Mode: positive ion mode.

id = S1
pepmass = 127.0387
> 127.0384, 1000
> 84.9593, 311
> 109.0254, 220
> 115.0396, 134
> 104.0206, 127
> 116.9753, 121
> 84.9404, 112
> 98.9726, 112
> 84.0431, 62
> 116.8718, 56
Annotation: Tentative composition C6H7O3+. RT 4.7 min.

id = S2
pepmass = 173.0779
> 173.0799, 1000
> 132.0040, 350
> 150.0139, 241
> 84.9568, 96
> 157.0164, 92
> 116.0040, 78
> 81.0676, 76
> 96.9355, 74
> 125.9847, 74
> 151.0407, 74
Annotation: No annotation. RT 4.7 min.

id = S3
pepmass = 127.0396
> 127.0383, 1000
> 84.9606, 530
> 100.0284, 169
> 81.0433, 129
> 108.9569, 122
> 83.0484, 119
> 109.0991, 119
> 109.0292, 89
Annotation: Tentative composition C6H7O3+. A better scan would help confirm this. RT 4.7 min.

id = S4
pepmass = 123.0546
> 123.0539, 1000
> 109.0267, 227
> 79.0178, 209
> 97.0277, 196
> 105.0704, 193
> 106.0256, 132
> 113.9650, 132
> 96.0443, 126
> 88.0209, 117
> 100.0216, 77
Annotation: Tentative composition C6H7N2O+. A better scan would help confirm this. RT 4.8 min.

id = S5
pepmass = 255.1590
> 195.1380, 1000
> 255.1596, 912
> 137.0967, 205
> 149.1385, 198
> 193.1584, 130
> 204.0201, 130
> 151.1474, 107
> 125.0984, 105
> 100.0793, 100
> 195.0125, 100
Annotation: Tentative composition C14H23O4+. Estimated probability 0.57. RT 4.8 min.
Fragment ions: 255.1596 precursor; 195.1380 C12H19O2+ (loss of C2H4O2); 193.1584 C13H21O+ (loss of CH2O3); 151.1474 C11H19+ (loss of C3H4O4); 137.0967 C9H13O+ (loss of C5H10O3)

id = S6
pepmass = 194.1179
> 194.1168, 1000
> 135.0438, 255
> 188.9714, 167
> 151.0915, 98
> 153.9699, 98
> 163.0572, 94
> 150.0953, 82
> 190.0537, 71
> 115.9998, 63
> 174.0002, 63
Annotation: Tentative composition C11H16NO2+. RT 4.8 min.

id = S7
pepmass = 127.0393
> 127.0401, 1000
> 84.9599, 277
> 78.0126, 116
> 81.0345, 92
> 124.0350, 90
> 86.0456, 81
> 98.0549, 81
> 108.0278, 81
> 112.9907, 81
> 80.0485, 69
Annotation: Neutral losses: CH2O2 to 81.0345. RT 4.8 min.

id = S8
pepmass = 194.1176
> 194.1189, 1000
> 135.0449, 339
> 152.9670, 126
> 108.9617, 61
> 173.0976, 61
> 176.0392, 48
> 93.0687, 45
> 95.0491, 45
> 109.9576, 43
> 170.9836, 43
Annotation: The ion is C11H16NO2+. A better scan would help confirm this. RT 4.8 min.

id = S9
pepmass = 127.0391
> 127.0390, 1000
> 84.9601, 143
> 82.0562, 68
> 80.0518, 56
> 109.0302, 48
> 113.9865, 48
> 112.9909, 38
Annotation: Tentative composition C6H7O3+. RT 4.9 min.

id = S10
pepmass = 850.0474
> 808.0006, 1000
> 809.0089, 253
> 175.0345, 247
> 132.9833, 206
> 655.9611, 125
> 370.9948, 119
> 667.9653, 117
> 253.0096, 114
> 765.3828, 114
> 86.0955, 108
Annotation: Neutral losses: C3H6 to 808.0006. Low-mass fragments fit 86.0955 C5H12N+. RT 4.9 min.

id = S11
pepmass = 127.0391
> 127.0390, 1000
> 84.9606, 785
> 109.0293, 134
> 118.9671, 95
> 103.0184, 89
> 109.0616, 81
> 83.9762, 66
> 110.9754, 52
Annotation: Tentative composition C6H7O3+. RT 4.9 min.

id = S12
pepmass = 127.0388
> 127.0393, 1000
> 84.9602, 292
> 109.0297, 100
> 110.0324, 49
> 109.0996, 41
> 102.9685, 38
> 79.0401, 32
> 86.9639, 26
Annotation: Tentative composition C6H7O3+. A better scan would help confirm this. RT 4.9 min.

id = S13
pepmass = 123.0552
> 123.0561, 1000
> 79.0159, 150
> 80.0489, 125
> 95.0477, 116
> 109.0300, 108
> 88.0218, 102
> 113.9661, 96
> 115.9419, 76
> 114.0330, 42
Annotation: Ion C6H7N2O+, likely [M+H]+ of C6H6N2O; structure open. RT 4.9 min.

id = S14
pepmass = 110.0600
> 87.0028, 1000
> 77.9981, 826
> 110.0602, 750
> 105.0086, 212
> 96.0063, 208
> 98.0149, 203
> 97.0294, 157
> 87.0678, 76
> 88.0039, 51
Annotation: Tentative composition C6H8NO+. Some main peaks are unassigned, so the spectrum may be mixed. RT 4.9 min.

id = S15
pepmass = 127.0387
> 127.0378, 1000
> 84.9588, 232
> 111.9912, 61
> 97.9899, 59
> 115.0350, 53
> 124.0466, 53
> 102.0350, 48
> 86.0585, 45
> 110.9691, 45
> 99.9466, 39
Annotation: Tentative composition C6H7O3+. A better scan would help confirm this. RT 4.9 min.

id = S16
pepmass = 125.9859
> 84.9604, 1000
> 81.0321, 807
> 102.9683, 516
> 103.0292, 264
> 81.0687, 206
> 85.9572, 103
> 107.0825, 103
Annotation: Likely inorganic or metal-containing ion. A better scan would help confirm this. Estimated probability 0.53. RT 5.0 min.

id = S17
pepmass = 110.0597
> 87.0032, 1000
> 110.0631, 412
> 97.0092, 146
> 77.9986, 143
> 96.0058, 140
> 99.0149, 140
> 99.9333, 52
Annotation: Tentative composition C6H8NO+. Some main peaks are unassigned, so the spectrum may be mixed. RT 5.0 min.

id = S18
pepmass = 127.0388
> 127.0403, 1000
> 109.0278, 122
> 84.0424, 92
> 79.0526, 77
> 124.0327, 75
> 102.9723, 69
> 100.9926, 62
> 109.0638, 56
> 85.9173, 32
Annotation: The ion is C6H7O3+. RT 5.0 min.

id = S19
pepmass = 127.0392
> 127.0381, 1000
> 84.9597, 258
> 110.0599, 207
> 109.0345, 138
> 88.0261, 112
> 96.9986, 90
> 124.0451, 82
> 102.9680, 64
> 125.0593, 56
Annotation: Tentative composition C6H7O3+. A better scan would help confirm this. RT 5.0 min.

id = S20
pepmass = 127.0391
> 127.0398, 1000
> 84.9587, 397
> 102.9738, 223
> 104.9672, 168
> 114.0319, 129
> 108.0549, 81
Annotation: Tentative composition C6H7O3+. A better scan would help confirm this. RT 5.0 min.

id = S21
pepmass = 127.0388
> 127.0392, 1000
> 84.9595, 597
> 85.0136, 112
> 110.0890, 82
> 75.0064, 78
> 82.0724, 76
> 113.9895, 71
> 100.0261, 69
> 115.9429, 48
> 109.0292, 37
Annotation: Tentative composition C6H7O3+. RT 5.1 min.

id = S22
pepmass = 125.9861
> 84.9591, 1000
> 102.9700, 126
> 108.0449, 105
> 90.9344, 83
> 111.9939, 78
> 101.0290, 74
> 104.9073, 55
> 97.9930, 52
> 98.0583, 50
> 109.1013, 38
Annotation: Likely calcium adduct ion: CaC3H4NO2+. Estimated probability 0.65. RT 5.1 min.

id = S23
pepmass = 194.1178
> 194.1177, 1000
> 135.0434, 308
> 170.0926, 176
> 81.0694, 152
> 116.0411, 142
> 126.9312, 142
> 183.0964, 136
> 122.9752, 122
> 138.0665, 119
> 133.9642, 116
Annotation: Tentative composition C11H16NO2+. RT 5.1 min.

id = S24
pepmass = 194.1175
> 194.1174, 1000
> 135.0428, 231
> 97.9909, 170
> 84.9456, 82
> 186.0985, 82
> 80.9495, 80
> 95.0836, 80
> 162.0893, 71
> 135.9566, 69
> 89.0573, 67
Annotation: Tentative composition C11H16NO2+. A better scan would help confirm this. RT 5.1 min.

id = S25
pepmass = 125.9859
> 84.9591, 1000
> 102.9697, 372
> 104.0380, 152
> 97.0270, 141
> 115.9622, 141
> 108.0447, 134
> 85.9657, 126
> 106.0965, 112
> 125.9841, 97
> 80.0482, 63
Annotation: Likely inorganic or metal-containing ion. Estimated probability 0.80. RT 5.2 min.

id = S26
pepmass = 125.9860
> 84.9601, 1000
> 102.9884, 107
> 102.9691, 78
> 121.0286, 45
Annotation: Likely inorganic or metal-containing ion. A better scan would help confirm this. Estimated probability 0.78. RT 5.2 min.

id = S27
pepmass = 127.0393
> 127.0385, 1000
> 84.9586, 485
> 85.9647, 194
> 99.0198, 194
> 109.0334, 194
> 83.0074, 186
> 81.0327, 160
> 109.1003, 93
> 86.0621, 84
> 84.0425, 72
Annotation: Tentative composition C6H7O3+. RT 5.2 min.

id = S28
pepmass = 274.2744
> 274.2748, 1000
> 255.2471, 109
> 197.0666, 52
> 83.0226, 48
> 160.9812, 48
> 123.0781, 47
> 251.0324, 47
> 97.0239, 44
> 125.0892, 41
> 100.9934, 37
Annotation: Tentative composition C16H36NO2+. RT 5.3 min.

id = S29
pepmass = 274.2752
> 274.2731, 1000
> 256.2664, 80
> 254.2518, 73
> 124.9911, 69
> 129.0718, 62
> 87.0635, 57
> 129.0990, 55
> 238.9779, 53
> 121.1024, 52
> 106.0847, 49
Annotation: Tentative composition C16H36NO2+. A better scan would help confirm this. RT 5.3 min.

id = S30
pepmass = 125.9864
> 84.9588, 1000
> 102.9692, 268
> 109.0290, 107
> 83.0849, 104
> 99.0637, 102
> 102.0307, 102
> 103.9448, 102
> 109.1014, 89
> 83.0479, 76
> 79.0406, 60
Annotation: Likely inorganic or metal-containing ion. Estimated probability 0.80. RT 5.3 min.

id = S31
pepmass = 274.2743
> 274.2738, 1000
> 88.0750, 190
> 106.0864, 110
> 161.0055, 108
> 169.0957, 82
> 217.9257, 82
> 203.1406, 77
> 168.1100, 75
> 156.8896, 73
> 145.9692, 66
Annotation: The ion is C16H36NO2+. RT 5.3 min.

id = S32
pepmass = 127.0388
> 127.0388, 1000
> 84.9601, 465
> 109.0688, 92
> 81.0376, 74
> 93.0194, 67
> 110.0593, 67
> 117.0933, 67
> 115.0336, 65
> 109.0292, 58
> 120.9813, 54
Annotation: Tentative composition C6H7O3+. RT 5.3 min.

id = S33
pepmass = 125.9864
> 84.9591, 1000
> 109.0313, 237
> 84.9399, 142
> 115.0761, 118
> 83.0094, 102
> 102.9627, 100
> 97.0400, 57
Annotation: Likely inorganic or metal-containing ion. A better scan would help confirm this. Estimated probability 0.78. RT 5.4 min.

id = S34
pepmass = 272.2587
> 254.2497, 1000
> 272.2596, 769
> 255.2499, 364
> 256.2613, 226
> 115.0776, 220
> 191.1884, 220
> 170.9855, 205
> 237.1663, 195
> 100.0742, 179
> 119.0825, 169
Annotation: The ion is C16H34NO2+. RT 5.4 min.

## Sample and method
Acquired on: maXis 4G
Study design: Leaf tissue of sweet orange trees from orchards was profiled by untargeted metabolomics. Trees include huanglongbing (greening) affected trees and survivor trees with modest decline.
Run type: blank
Method: maXis 4G LC-MS
Study: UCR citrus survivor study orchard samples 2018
